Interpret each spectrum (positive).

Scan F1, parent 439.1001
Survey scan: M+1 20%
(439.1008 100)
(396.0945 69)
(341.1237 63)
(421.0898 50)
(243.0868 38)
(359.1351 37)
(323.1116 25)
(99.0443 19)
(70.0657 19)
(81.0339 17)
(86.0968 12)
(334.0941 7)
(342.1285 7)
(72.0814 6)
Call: C17H20N4O8P+; most likely C17H19N4O8P as [M+H]+. No structure assigned. Class: Pteridines and derivatives. Confidence 0.91. Eluted at 6.8 min. Energy setting: 30.
Structure candidates, most likely first: Cc1cc2nc3c(O)nc(=O)nc-3n(CC(O)C(O)C3COP(=O)(O)O3)c2cc1C as [M+H]+ (0.17) | flavin mononucleotide, Cc1cc2nc3c(O)nc(=O)nc-3n(CC(O)C(O)C(O)COP(=O)(O)O)c2cc1C as [M+H-H2O]+ (0.04) | not listed (0.79)

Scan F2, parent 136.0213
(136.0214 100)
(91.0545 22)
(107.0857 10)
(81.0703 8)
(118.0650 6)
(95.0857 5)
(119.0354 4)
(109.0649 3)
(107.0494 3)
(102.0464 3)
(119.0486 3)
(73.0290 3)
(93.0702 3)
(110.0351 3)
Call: Best ion formula, uncertain: C7H6NS+. The call may need more than this one scan. The spectrum may be mixed. Eluted at 6.8 min. Energy setting: 30.

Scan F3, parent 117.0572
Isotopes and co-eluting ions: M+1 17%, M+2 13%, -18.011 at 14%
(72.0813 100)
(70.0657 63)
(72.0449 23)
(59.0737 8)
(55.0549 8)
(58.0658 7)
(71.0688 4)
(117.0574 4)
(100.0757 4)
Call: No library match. No confident formula. Eluted at 6.8 min. Energy setting: 30.

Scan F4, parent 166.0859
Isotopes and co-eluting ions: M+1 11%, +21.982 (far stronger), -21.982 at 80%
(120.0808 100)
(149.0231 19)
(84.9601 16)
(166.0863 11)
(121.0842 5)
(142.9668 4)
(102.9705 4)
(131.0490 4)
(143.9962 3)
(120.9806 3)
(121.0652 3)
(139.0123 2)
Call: [M+H]+ of C9H11NO2, probably Phenylalanine, NC(Cc1ccccc1)C(=O)O. Confidence 0.86. Eluted at 6.8 min. Energy setting: 30.
Structure candidates for C9H11NO2 [M+H]+, most likely first: Phenylalanine, NC(Cc1ccccc1)C(=O)O (0.86) | not listed (0.14)

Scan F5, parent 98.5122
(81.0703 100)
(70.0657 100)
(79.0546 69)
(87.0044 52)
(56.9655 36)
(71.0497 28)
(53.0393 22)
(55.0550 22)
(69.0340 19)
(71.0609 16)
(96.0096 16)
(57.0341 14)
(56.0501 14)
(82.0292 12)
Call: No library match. No confident formula. Eluted at 6.8 min. Energy setting: 30.

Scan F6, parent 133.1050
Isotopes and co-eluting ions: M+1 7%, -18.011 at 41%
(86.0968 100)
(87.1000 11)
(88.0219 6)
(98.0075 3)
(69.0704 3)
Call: C6H14NO2+; most likely C6H13NO2 as [M+H]+. No structure assigned. Class: Carboxylic acids and derivatives. The selected precursor is its M+1 isotope peak. Confidence 0.93. Eluted at 6.8 min. Energy setting: 30.

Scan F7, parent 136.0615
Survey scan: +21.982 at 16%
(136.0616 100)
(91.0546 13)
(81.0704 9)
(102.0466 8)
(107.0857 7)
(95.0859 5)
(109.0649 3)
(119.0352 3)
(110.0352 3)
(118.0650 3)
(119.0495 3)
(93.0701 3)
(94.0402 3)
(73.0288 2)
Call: Best ion formula, uncertain: C5H6N5+. Eluted at 6.8 min. Energy setting: 30.

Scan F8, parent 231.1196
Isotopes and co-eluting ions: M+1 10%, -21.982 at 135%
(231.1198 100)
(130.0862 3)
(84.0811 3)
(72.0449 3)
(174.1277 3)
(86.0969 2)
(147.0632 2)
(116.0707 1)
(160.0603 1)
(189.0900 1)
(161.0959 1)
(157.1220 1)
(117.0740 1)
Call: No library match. No confident formula. Eluted at 6.7 min. Energy setting: 30.

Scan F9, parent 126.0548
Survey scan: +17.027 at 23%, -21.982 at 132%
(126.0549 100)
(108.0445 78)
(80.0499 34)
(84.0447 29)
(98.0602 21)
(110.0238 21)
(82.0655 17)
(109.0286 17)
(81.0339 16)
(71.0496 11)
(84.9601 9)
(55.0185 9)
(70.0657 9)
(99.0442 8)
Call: Main product ions: 110.0238 C5H4NO2+, 108.0445 C6H6NO+, 98.0602 C5H8NO+, 84.0447 C4H6NO+, 82.0655 C5H8N+, 80.0499 C5H6N+. C6H8NO2+; most likely C6H7NO2 as [M+H]+. No structure assigned. Confidence 0.79. Eluted at 6.8 min. Energy setting: 30.

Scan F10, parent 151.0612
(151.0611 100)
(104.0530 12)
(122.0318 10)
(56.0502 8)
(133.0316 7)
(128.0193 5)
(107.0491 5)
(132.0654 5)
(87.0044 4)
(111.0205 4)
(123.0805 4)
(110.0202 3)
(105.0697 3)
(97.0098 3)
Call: Best ion formula, uncertain: C6H7N4O+. The call may need more than this one scan. Eluted at 6.8 min. Energy setting: 30.

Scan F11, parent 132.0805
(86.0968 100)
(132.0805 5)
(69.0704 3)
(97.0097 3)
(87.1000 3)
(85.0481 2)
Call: The ion is C9H10N+. Some main peaks are unassigned, so the spectrum may be mixed. The spectrum may be mixed. Eluted at 6.8 min. Energy setting: 30.

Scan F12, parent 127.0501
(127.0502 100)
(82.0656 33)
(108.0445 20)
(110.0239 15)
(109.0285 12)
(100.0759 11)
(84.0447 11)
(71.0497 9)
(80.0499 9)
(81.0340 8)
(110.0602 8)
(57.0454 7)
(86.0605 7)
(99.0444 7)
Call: Assigned ions: 110.0239 C5H4NO2+, 84.0447 C4H6NO+. C5H7N2O2+; most likely C5H6N2O2 as [M+H]+. No structure assigned. The spectrum may be mixed. Eluted at 6.7 min. Energy setting: 30.

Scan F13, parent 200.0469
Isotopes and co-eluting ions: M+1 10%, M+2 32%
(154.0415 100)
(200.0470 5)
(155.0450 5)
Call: [M+H]+ of C9H10ClNO2, probably Fenclonine, NC(Cc1ccc(Cl)cc1)C(=O)O. Class: Carboxylic acids and derivatives. Confidence 0.86. Eluted at 6.8 min. Energy setting: 30.
Structure candidates for C9H10ClNO2 [M+H]+, most likely first: Fenclonine, NC(Cc1ccc(Cl)cc1)C(=O)O (0.86) | not listed (0.14)

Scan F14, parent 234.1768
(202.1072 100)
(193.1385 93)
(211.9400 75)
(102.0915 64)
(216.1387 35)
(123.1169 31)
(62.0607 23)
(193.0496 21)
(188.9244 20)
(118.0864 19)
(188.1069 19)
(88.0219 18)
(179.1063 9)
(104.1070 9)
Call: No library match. No confident formula. Eluted at 6.9 min. Energy setting: 30.

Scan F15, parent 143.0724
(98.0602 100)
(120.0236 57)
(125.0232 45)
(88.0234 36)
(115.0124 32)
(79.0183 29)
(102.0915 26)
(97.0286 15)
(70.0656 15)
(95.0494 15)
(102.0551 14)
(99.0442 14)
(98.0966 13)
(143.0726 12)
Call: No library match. No confident formula. Small ions: 99.0442 C5H7O2+, 97.0286 C5H5O2+, 95.0494 C6H7O+. The spectrum may be mixed. Eluted at 6.8 min. Energy setting: 30.

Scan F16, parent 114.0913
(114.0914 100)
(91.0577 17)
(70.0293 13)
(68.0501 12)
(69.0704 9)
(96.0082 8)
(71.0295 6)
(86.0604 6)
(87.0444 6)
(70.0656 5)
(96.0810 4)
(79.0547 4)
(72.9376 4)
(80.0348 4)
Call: Fragment formulas: 70.0293 C3H4NO+, 68.0501 C4H6N+. C6H12NO+; most likely C6H11NO as [M+H]+. No structure assigned. Confidence 0.77. The spectrum may be mixed. Eluted at 6.8 min. Energy setting: 30.
Structure candidates for C6H11NO [M+H]+, most likely first: Caprolactam, OC1=NCCCCC1 (0.36) | 2-hydroxyhexanenitrile, CCCCC(O)C#N (0.04) | not listed (0.60)

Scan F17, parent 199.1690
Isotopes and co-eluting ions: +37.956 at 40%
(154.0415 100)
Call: The ion is C12H23O2+. A better scan would help confirm this. Some main peaks are unassigned, so the spectrum may be mixed. Eluted at 6.8 min. Energy setting: 30.

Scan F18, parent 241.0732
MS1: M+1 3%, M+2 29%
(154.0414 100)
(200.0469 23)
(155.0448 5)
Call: Fragment formulas: 200.0469 C9H11ClNO2+, 154.0414 C8H9ClN+. Best ion formula, uncertain: C11H14ClN2O2+. Confidence 0.56. Eluted at 6.8 min. Energy setting: 30.

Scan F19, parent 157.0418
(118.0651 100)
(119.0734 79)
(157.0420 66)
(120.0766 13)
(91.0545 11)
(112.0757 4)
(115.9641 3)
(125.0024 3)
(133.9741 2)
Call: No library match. No confident formula. Small ions: 91.0545 C7H7+. Eluted at 6.8 min. Energy setting: 30.

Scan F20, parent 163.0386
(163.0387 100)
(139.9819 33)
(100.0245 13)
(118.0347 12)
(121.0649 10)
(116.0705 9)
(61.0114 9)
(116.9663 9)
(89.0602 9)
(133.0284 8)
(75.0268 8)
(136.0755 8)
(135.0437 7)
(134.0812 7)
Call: Best ion formula, uncertain: C9H7O3+. This ion alone may not settle the call. The spectrum may be mixed. Eluted at 6.9 min. Energy setting: 30.

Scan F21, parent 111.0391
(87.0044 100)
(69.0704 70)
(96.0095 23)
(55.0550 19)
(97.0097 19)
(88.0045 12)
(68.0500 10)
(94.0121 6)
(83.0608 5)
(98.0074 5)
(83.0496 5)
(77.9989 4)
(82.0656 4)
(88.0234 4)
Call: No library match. No confident formula. The spectrum may be mixed. Eluted at 6.8 min. Energy setting: 30.

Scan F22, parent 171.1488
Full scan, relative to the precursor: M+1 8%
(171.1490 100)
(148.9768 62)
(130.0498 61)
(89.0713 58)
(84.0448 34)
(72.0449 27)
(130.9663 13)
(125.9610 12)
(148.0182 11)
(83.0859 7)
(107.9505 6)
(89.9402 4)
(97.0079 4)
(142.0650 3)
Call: Fragments: 89.0713 C3H9N2O+, 84.0448 C4H6NO+. Best ion formula, uncertain: C9H19N2O+. Eluted at 6.7 min. Energy setting: 30.

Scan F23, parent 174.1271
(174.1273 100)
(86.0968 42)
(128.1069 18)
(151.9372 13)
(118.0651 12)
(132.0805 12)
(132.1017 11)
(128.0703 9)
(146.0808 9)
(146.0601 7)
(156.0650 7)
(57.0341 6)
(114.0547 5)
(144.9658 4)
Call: Fragments: 132.0805 C9H10N+, 118.0651 C8H8N+, 86.0968 C5H12N+. Best ion formula, uncertain: C12H16N+. The spectrum may be mixed. Eluted at 6.8 min. Energy setting: 30.

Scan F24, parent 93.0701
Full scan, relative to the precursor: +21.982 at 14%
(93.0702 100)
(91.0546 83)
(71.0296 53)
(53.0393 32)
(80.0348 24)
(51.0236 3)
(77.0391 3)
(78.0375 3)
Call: Best ion formula, uncertain: C7H9+. The call may need more than this one scan. Eluted at 6.8 min. Energy setting: 30.

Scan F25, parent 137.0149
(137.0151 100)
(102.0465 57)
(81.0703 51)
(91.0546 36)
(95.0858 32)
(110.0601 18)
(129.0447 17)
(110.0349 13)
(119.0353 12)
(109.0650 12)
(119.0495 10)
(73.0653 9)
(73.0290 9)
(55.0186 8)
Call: The ion is C8H6Cl+. This ion alone may not settle the call. The spectrum may be mixed. Eluted at 6.8 min. Energy setting: 30.

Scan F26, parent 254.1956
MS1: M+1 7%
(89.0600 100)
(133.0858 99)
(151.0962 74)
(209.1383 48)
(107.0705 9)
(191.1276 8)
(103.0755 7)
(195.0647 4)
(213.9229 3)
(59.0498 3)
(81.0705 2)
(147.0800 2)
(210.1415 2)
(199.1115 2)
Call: Assigned ions: 151.0962 C6H15O4+, 133.0858 C6H13O3+, 89.0600 C4H9O2+. C11H28NO5+; most likely C11H24O5 as [M+NH4]+. No structure assigned. Class: Organooxygen compounds. Confidence 0.75. Eluted at 6.7 min. Energy setting: 30.
Structure candidates for C11H24O5 [M+NH4]+, most likely first: 2-[2-[2-(1-ethoxypropan-2-yloxy)ethoxy]ethoxy]ethanol, CCOCC(C)OCCOCCOCCO (0.15) | CCOC(C)COCCOCCOCCO (in silico) (0.07) | not listed (0.78)

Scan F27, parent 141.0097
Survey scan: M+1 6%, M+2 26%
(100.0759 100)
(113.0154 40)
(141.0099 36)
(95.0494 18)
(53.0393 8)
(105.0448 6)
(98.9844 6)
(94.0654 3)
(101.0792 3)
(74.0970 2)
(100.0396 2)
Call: Best ion formula, uncertain: C7H6ClO+. The call may need more than this one scan. Some main peaks are unassigned, so the spectrum may be mixed. Eluted at 6.8 min. Energy setting: 30.

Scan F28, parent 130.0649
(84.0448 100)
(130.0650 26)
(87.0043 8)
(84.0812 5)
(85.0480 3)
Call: Best ion formula, uncertain: C9H8N+. May be an in-source fragment. Some main peaks are unassigned, so the spectrum may be mixed. The spectrum may be mixed. Eluted at 6.7 min. Energy setting: 30.

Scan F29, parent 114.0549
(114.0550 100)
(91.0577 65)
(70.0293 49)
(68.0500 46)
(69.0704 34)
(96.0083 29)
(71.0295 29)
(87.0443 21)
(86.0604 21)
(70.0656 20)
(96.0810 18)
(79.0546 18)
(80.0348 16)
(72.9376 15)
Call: Peaks explained: 70.0293 C3H4NO+, 68.0500 C4H6N+. C5H8NO2+; most likely C5H7NO2 as [M+H]+. No structure assigned. The spectrum may be mixed. Eluted at 6.8 min. Energy setting: 30.

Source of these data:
Source: Mus musculus
Acquired on: Thermo Q Exactive Orbitrap
Sample metadata: strain: C57BL/6; material: kidney; method: positive mode; time: day 21 after surgery; treatment: unilateral ischemia-reperfusion (UIR)
Study: The metabolomic resetting effect of FG4592 in AKI to CKD transition-day 21
